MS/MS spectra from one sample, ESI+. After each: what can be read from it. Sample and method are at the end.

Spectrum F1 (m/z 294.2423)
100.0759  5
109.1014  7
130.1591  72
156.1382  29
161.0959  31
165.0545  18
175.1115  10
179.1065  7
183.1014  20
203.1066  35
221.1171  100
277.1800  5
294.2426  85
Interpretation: The ion is C18H32NO2+. This scan alone may not settle the call. Retention 401 s.

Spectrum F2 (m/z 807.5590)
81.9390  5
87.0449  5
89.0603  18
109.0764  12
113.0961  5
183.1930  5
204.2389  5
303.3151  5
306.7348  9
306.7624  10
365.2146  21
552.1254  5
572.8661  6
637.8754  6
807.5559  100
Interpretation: Fragments with one fitting formula: 113.0961 C7H13O+, 109.0764 C6H9N2+, 89.0603 C4H9O2+. Often a marker: 89.0603 (polyethylene glycol unit); isomers are possible. Retention 399 s.

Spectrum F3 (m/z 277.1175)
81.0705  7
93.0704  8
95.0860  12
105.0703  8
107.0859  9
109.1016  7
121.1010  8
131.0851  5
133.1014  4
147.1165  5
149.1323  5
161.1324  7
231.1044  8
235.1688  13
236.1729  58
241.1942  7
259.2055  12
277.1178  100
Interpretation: Fragments with one fitting formula: 147.1165 C11H15+, 133.1014 C10H13+, 131.0851 C10H11+, 121.1010 C9H13+, 109.1016 C8H13+, 107.0859 C8H11+, 105.0703 C8H9+, 95.0860 C7H11+, 93.0704 C7H9+, 81.0705 C6H9+. Retention 400 s.

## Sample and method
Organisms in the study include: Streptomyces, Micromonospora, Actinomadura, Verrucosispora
MS platform: Q Exactive
Strain: PTE-039
Material: bacterial culture crude extract
Time: 7 days
Method: Q Exactive, C18, positive mode
Extract: ethyl acetate
Medium: medium A1
Project: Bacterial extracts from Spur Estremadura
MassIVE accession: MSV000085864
